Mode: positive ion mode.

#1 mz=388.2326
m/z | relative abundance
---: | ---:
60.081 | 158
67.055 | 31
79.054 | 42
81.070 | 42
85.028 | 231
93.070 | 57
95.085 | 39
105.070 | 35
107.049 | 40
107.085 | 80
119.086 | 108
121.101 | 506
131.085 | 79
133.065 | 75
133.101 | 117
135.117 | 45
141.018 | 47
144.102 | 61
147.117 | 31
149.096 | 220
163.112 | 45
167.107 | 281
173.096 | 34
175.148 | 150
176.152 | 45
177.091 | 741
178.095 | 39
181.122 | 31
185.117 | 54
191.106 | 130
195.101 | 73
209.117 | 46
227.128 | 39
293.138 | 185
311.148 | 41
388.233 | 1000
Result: Tentatively the lipid CAR 12:2;O3 (C19H33NO7, [M+H]+). Confidence 0.58. Retention 3.0 min.
Peaks: 60.081 = C3H10N+; 67.055 = C5H7+; 79.054 = C6H7+; 81.070 = C6H9+; 85.028 = C4H5O2+; 93.070 = C7H9+; 95.085 = C7H11+; 105.070 = C8H9+; 107.049 = C7H7O+; 107.085 = C8H11+; 119.086 = C9H11+; 121.101 = C9H13+; 131.085 = C10H11+; 133.065 = C9H9O+; 133.101 = C10H13+; 135.117 = C10H15+; 141.018 = C6H5O4+; 144.102 = C7H14NO2+; 147.117 = C11H15+; 149.096 = C10H13O+; 163.112 = C11H15O+; 167.107 = C10H15O2+; 173.096 = C12H13O+; 175.148 = C13H19+; 177.091 = C11H13O2+; 181.122 = C11H17O2+; 185.117 = C10H17O3+; 191.106 = C12H15O2+; 195.101 = C11H15O3+; 209.117 = C12H17O3+; 227.128 = C12H19O4+; 293.138 = C16H21O5+ (C3H13NO2 lost); 311.148 = C16H23O6+ (C3H11NO lost); 388.233 = C19H34NO7+ (precursor)

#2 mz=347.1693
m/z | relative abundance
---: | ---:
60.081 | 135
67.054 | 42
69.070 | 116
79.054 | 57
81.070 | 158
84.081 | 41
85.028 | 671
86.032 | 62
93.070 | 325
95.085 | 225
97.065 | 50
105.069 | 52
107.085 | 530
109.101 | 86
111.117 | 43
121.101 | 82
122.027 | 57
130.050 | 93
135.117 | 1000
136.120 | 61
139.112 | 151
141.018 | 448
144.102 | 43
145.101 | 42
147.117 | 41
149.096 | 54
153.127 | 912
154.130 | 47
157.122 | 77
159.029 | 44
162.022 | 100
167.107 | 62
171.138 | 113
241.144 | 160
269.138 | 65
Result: Ion C16H27O8+, likely [M+H]+ of C16H26O8; structure open. Confidence 0.82. Retention 3.0 min.
Peaks: 67.054 = C5H7+; 69.070 = C5H9+; 79.054 = C6H7+; 81.070 = C6H9+; 85.028 = C4H5O2+; 93.070 = C7H9+; 95.085 = C7H11+; 97.065 = C6H9O+; 105.069 = C8H9+; 107.085 = C8H11+; 109.101 = C8H13+; 111.117 = C8H15+; 121.101 = C9H13+; 135.117 = C10H15+; 139.112 = C9H15O+; 141.018 = C6H5O4+; 145.101 = C11H13+; 147.117 = C11H15+; 149.096 = C10H13O+; 153.127 = C10H17O+; 157.122 = C9H17O2+; 159.029 = C6H7O5+; 167.107 = C10H15O2+; 171.138 = C10H19O2+; 241.144 = C13H21O4+; 269.138 = C14H21O5+ (C2H6O3 lost)

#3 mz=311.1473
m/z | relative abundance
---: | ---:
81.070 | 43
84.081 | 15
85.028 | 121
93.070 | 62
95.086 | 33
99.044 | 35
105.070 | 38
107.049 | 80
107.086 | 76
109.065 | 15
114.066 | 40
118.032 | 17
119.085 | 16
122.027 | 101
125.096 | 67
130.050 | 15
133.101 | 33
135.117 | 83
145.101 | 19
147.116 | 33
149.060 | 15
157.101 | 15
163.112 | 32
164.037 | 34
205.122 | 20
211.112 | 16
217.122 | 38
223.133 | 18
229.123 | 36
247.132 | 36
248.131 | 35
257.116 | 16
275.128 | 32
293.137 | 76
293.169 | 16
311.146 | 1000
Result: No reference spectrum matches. No confident formula. Neutral losses: H2O to 293.137, 3 H2O to 257.116, CH2O2 + H2O to 247.132. Low-mass fragments fit 157.101 C12H13+, 147.116 C11H15+, 145.101 C11H13+, 135.117 C10H15+, 133.101 C10H13+, 130.050 C5H8NO3+, 125.096 C8H13O+, 119.085 C9H11+, 114.066 C4H8N3O+, 109.065 C7H9O+, 107.086 C8H11+, 107.049 C7H7O+, 105.070 C8H9+, 95.086 C7H11+, 93.070 C7H9+, 85.028 C4H5O2+, 84.081 C5H10N+, 81.070 C6H9+. Retention 3.0 min.

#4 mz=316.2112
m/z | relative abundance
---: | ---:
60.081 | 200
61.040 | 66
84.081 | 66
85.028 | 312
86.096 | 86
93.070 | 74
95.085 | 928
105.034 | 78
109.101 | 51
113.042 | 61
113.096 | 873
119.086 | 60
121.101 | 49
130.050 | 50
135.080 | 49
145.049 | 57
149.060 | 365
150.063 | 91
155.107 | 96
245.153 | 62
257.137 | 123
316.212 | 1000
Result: Ion C16H30NO5+, likely [M+H]+ of C16H29NO5; structure open. Confidence 0.86. Retention 3.1 min.
Peaks: 60.081 = C3H10N+; 84.081 = C5H10N+; 85.028 = C4H5O2+; 86.096 = C5H12N+; 93.070 = C7H9+; 95.085 = C7H11+; 105.034 = C7H5O+; 109.101 = C8H13+; 113.096 = C7H13O+; 119.086 = C9H11+; 121.101 = C9H13+; 130.050 = C5H8NO3+; 135.080 = C9H11O+; 145.049 = C6H9O4+; 149.060 = C9H9O2+; 155.107 = C9H15O2+; 245.153 = C16H21O2+ (H9NO3 lost); 257.137 = C13H21O5+ (C3H9N lost); 316.212 = C16H30NO5+ (precursor)

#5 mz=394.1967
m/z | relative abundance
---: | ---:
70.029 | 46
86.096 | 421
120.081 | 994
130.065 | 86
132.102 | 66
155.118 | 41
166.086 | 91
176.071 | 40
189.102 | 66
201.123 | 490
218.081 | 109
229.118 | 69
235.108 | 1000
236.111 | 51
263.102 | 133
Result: Tentatively Leu-Phe-Asp, CC(C)CC(N)C(=O)NC(Cc1ccccc1)C(=O)NC(CC(=O)O)C(=O)O or a related isomer (C19H27N3O6, [M+H]+). Confidence 0.52. Retention 3.1 min.
Peaks: 70.029 = C3H4NO+; 86.096 = C5H12N+; 120.081 = C8H10N+; 130.065 = C9H8N+; 132.102 = C6H14NO2+; 155.118 = C8H15N2O+; 166.086 = C9H12NO2+; 176.071 = C10H10NO2+; 189.102 = C11H13N2O+; 201.123 = C9H17N2O3+; 218.081 = C12H12NO3+; 229.118 = C10H17N2O4+; 235.108 = C12H15N2O3+; 263.102 = C13H15N2O4+

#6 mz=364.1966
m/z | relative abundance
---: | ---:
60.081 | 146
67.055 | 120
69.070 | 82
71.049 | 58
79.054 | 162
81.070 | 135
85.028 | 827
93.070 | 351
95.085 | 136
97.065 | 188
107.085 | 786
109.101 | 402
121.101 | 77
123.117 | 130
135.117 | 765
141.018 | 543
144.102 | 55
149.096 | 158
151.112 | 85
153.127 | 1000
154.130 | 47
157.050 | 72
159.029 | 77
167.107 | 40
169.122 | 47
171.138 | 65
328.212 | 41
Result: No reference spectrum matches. Ranked ion formulas (unconfirmed): C16H30NO8+ (score 0.86, explains 100%). If C16H30NO8+: main product ions: 171.138 C10H19O2+, 169.122 C10H17O2+, 167.107 C10H15O2+, 159.029 C6H7O5+, 157.050 C7H9O4+, 153.127 C10H17O+, 151.112 C10H15O+, 149.096 C10H13O+, 141.018 C6H5O4+, 135.117 C10H15+, 123.117 C9H15+, 121.101 C9H13+, 109.101 C8H13+, 107.085 C8H11+, 97.065 C6H9O+, 95.085 C7H11+, 93.070 C7H9+, 85.028 C4H5O2+, 81.070 C6H9+, 79.054 C6H7+, 71.049 C4H7O+, 69.070 C5H9+, 67.055 C5H7+. Retention 3.1 min.

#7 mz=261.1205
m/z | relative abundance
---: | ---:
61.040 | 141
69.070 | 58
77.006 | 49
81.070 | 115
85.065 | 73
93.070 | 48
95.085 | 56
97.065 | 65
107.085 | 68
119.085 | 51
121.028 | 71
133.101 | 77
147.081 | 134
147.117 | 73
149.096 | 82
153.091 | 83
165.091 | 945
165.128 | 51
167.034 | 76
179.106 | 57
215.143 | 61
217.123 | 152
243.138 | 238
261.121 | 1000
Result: Ion C12H18N2NaO3+, likely [M+Na]+ of C12H18N2O3; structure open. This ion alone may not settle the call. Confidence 0.79. Retention 3.1 min.
Peaks: 69.070 = C5H9+; 81.070 = C6H9+; 85.065 = C5H9O+; 93.070 = C7H9+; 95.085 = C7H11+; 97.065 = C6H9O+; 107.085 = C8H11+; 119.085 = C9H11+; 121.028 = C7H5O2+; 133.101 = C10H13+; 147.081 = C10H11O+; 147.117 = C11H15+; 149.096 = C10H13O+; 153.091 = C9H13O2+; 165.091 = C10H13O2+ (C2H5N2NaO lost); 165.128 = C11H17O+ (CHN2NaO2 lost); 179.106 = C11H15O2+ (CH3N2NaO lost); 261.121 = C12H18N2NaO3+ (precursor)

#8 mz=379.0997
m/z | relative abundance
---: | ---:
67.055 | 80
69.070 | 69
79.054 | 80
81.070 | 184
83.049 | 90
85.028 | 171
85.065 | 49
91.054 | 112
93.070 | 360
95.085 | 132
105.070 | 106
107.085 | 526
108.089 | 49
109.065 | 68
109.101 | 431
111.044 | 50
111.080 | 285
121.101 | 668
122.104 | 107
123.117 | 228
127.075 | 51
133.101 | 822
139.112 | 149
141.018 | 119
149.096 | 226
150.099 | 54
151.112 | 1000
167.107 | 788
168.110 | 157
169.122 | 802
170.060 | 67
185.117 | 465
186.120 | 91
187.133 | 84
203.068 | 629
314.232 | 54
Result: Ion formula probably C16H20NaO9+. This ion alone may not settle the call. Confidence 0.72. Retention 3.1 min.
Peaks: 67.055 = C5H7+; 69.070 = C5H9+; 79.054 = C6H7+; 81.070 = C6H9+; 83.049 = C5H7O+; 85.028 = C4H5O2+; 85.065 = C5H9O+; 91.054 = C7H7+; 93.070 = C7H9+; 95.085 = C7H11+; 105.070 = C8H9+; 107.085 = C8H11+; 109.065 = C7H9O+; 109.101 = C8H13+; 111.044 = C6H7O2+; 111.080 = C7H11O+; 121.101 = C9H13+; 123.117 = C9H15+; 127.075 = C7H11O2+; 133.101 = C10H13+; 139.112 = C9H15O+; 141.018 = C6H5O4+; 149.096 = C10H13O+; 151.112 = C10H15O+; 167.107 = C10H15O2+; 169.122 = C10H17O2+; 185.117 = C10H17O3+; 203.068 = C10H12NaO3+

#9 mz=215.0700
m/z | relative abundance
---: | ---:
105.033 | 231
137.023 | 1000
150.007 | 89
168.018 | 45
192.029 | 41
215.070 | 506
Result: Tentatively 2,4-Dihydroxybenzophenone, O=C(c1ccccc1)c1ccc(O)cc1O or a related isomer (C13H10O3, [M+H]+). Likely class: Benzene and substituted derivatives. Confidence 0.68. Retention 3.1 min.
Structure candidates for C13H10O3 [M+H]+, most likely first: 2,4-Dihydroxybenzophenone, O=C(c1ccccc1)c1ccc(O)cc1O: 0.43; not listed: 0.57
Peaks: 105.033 = C7H5O+; 137.023 = C7H5O3+ (C6H6 lost); 215.070 = C13H11O3+ (precursor)

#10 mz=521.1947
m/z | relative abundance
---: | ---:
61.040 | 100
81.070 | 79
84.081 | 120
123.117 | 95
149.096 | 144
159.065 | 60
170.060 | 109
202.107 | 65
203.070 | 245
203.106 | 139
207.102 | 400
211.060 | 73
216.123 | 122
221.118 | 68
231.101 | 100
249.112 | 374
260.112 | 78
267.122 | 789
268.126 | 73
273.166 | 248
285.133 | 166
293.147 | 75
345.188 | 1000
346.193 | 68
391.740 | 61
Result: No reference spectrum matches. Ranked ion formulas (unconfirmed): C25H33N2O8S+ (score 0.34, explains 100%). Low-mass fragments fit 149.096 C10H13O+, 123.117 C9H15+, 84.081 C5H10N+, 81.070 C6H9+. Retention 3.1 min.

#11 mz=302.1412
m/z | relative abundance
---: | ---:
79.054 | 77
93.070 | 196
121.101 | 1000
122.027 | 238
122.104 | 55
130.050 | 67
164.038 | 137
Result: Ion C14H24NO4S+, likely [M+H]+ of C14H23NO4S; structure open. Confidence 0.77. Retention 3.2 min.
Peaks: 79.054 = C6H7+; 93.070 = C7H9+; 121.101 = C9H13+; 122.027 = C3H8NO2S+; 130.050 = C5H8NO3+; 164.038 = C5H10NO3S+

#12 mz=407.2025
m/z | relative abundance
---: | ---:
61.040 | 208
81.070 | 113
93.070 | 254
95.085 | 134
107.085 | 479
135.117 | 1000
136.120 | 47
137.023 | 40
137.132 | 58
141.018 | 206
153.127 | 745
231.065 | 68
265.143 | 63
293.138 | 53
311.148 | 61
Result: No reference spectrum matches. Ranked ion formulas (unconfirmed): C17H31N2O9+ (score 0.26, explains 91%). Low-mass fragments fit 153.127 C10H17O+, 137.132 C10H17+, 135.117 C10H15+, 107.085 C8H11+, 95.085 C7H11+, 93.070 C7H9+, 81.070 C6H9+. Retention 3.2 min.

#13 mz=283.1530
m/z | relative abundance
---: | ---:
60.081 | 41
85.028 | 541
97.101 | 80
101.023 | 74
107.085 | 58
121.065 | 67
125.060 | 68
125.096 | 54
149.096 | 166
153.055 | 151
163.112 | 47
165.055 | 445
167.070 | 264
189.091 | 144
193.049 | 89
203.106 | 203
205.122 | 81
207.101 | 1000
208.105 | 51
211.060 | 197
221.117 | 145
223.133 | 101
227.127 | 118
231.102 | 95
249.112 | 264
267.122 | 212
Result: Ion C15H23O5+, likely [M+H]+ of C15H22O5; structure open. Confidence 0.77. Retention 3.2 min.
Peaks: 85.028 = C4H5O2+; 97.101 = C7H13+; 101.023 = C4H5O3+; 107.085 = C8H11+; 121.065 = C8H9O+; 125.060 = C7H9O2+; 125.096 = C8H13O+; 149.096 = C10H13O+; 153.055 = C8H9O3+; 163.112 = C11H15O+; 165.055 = C9H9O3+; 167.070 = C9H11O3+; 189.091 = C12H13O2+ (C3H10O3 lost); 203.106 = C13H15O2+ (C2H8O3 lost); 205.122 = C13H17O2+ (C2H6O3 lost); 207.101 = C12H15O3+ (C3H8O2 lost); 211.060 = C10H11O5+ (C5H12 lost); 221.117 = C13H17O3+ (C2H6O2 lost); 223.133 = C13H19O3+ (C2H4O2 lost); 227.127 = C12H19O4+ (C3H4O lost); 231.102 = C14H15O3+ (CH8O2 lost); 249.112 = C14H17O4+ (CH6O lost); 267.122 = C14H19O5+ (CH4 lost)

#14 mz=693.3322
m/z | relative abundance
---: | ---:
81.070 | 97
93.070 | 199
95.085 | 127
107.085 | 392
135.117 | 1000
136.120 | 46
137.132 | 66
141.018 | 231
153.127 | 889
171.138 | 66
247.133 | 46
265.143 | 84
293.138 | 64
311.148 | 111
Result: Ion formula probably C32H53O16+. Confidence 0.80. Retention 3.2 min.
Peaks: 81.070 = C6H9+; 93.070 = C7H9+; 95.085 = C7H11+; 107.085 = C8H11+; 135.117 = C10H15+; 137.132 = C10H17+; 141.018 = C6H5O4+; 153.127 = C10H17O+; 171.138 = C10H19O2+; 247.133 = C15H19O3+; 265.143 = C15H21O4+; 293.138 = C16H21O5+; 311.148 = C16H23O6+

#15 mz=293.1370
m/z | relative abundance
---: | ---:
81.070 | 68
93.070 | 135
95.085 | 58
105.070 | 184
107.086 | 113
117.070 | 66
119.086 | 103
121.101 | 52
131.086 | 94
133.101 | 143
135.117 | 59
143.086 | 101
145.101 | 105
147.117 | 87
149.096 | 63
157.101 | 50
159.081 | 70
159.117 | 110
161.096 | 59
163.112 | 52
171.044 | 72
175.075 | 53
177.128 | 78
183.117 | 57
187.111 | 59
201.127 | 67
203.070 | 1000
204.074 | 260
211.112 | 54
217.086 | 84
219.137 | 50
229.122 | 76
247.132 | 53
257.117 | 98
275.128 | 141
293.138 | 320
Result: Ion formula probably C16H21O5+. This scan alone may not settle the call. Confidence 0.75. Retention 3.2 min.
Peaks: 81.070 = C6H9+; 93.070 = C7H9+; 95.085 = C7H11+; 105.070 = C8H9+; 107.086 = C8H11+; 117.070 = C9H9+; 119.086 = C9H11+; 121.101 = C9H13+; 131.086 = C10H11+; 133.101 = C10H13+; 135.117 = C10H15+; 143.086 = C11H11+; 145.101 = C11H13+; 147.117 = C11H15+; 149.096 = C10H13O+; 157.101 = C12H13+; 159.081 = C11H11O+; 159.117 = C12H15+; 161.096 = C11H13O+; 163.112 = C11H15O+; 175.075 = C11H11O2+; 177.128 = C12H17O+; 183.117 = C14H15+; 187.111 = C13H15O+; 201.127 = C14H17O+ (C2H4O4 lost); 203.070 = C12H11O3+ (C4H10O2 lost); 211.112 = C15H15O+ (CH6O4 lost); 217.086 = C13H13O3+ (C3H8O2 lost); 219.137 = C14H19O2+ (C2H2O3 lost); 229.122 = C15H17O2+ (CH2O2 + H2O lost); 247.132 = C15H19O3+ (CH2O2 lost); 257.117 = C16H17O3+ (2 H2O lost); 275.128 = C16H19O4+ (H2O lost); 293.138 = C16H21O5+ (precursor)

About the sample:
Species: Homo sapiens
Instrument: Q Exactive
Run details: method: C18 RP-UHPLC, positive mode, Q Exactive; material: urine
Study: IIN - Seed Urine Data
